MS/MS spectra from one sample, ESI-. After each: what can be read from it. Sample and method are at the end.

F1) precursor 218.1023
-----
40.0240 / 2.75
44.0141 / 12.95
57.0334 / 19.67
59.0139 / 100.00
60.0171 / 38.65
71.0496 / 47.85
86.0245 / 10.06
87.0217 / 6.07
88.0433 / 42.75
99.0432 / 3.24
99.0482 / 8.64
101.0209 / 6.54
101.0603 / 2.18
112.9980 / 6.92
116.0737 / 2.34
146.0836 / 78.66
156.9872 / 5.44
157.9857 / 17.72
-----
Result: Likely pantothenic acid, CC(C)(CO)C(O)C(=O)NCCC(=O)O (C9H17NO5, [M-H]-). Class: Organooxygen compounds. Confidence 0.76. The spectrum may be mixed. It comes off at 261 s. CE 30.
Ranked candidates for C9H17NO5 [M-H]-: pantothenic acid, CC(C)(CO)C(O)C(=O)NCCC(=O)O (76%); CC(C)(CO)C(O)C(=O)OCCC(N)=O (4%); none of these (20%)

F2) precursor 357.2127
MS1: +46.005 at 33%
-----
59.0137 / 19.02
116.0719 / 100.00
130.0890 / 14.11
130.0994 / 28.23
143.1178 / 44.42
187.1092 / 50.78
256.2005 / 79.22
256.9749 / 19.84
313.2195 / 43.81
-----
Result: Small ions: 130.0890 C6H12NO2-, 116.0719 C5H10NO2-, 59.0137 C2H3O2-. Formula candidates: C16H29N4O5- 0.10. It comes off at 261 s. CE 30.

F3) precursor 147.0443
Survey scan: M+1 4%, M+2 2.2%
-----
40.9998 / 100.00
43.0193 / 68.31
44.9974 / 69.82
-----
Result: Fragments: 44.9974 CHO2-, 43.0193 C2H3O-. Best ion formula, uncertain: C9H7O2-. Possibly formed in the source. Confidence 0.64. It comes off at 261 s. CE 30.

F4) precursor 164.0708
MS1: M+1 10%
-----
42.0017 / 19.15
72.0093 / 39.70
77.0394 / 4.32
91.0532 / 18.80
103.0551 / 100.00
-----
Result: Assigned ions: 103.0551 C8H7-, 77.0394 C6H5-, 72.0093 C2H2NO2-. Likely Phenylalanine, NC(Cc1ccccc1)C(=O)O (C9H11NO2, [M-H]-). Class: Carboxylic acids and derivatives. Confidence 0.84. It comes off at 261 s. CE 30.
Ranked candidates for C9H11NO2 [M-H]-: Phenylalanine, NC(Cc1ccccc1)C(=O)O (84%); 2-amino-2-cyclohepta-2,4,6-trien-1-ylacetic acid, NC(C(=O)O)C1C=CC=CC=C1 (4%); none of these (12%)

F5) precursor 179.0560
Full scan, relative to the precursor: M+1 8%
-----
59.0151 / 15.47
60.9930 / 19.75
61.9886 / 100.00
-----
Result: Best ion formula, uncertain: C6H11O6-. Some main peaks are unassigned, so the spectrum may be mixed. It comes off at 261 s. CE 30.

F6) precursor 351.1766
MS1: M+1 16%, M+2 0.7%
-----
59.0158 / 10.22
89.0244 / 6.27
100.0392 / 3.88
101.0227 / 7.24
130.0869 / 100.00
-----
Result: Main product ions: 130.0869 C6H12NO2-, 101.0227 C4H5O3-. Best ion formula, uncertain: C14H27N2O8-. Confidence 0.52. It comes off at 264 s. CE 30.

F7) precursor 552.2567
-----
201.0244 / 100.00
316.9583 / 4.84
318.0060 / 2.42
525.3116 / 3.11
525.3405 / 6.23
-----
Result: Formula candidates: C24H43NO11P- 0.10. It comes off at 264 s. CE 30.

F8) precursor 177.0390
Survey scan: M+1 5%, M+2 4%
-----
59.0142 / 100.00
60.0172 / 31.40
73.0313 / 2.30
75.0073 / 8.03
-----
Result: Assigned ions: 75.0073 C2H3O3-, 59.0142 C2H3O2-. Best ion formula, uncertain: C6H9O6-. Confidence 0.68. It comes off at 265 s. CE 30.

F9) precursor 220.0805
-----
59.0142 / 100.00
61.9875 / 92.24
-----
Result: Best ion formula, uncertain: C8H14NO6-. Confidence 0.80. It comes off at 265 s. CE 30.

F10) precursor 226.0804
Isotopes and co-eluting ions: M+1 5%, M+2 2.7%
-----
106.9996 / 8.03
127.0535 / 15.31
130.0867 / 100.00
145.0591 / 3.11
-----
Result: Formula candidates: C9H12N3O4- 0.16. It comes off at 265 s. CE 30.

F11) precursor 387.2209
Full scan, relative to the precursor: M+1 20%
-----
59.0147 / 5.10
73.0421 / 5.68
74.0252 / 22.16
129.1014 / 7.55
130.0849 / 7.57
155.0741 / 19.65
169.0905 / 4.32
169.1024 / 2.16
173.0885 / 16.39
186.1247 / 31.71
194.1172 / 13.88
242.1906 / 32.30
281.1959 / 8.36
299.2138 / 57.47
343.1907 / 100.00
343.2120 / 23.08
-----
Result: Likely formula C17H32N4O6 ([M-H]-, ion C17H31N4O6-). This scan alone may not settle the call. Confidence 0.90. It comes off at 265 s. CE 30.

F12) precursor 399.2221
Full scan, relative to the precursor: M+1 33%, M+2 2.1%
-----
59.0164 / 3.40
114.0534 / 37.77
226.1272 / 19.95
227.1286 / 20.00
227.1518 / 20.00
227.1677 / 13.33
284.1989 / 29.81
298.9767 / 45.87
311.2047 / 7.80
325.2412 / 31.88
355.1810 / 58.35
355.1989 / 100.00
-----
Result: Likely formula C18H32N4O6 ([M-H]-, ion C18H31N4O6-). Class: Polypeptides. This scan alone may not settle the call. Confidence 0.91. It comes off at 265 s. CE 30.

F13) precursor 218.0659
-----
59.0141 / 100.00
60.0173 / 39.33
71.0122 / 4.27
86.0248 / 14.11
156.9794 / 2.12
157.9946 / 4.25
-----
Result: Small ions: 86.0248 C3H4NO2-, 59.0141 C2H3O2-. The spectrum may be mixed. It comes off at 266 s. CE 30.

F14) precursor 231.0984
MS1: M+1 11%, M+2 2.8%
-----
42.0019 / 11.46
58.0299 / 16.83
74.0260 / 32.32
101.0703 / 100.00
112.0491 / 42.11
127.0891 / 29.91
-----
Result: Main product ions: 127.0891 C6H11N2O-, 101.0703 C4H9N2O-, 74.0260 C2H4NO2-. Best ion formula, uncertain: C9H15N2O5-. Class: Carboxylic acids and derivatives. Confidence 0.69. It comes off at 266 s. CE 30.

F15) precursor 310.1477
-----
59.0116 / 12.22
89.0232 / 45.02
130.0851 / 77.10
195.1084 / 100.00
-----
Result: Neutral losses: C6H12O6 to 130.0851. Best ion formula, uncertain: C12H24NO8-. This scan alone may not settle the call. The spectrum may be mixed. It comes off at 266 s. CE 30.

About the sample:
Species named by the depositors: Galaxea fascicularis, Clavularia inflata
Mass spectrometer: ABI Sciex 6600 TripleTOF
Time: 72 h
Material: whole coral holobiont
Treatment: control (27 °C)
Method: HILIC, negative mode
This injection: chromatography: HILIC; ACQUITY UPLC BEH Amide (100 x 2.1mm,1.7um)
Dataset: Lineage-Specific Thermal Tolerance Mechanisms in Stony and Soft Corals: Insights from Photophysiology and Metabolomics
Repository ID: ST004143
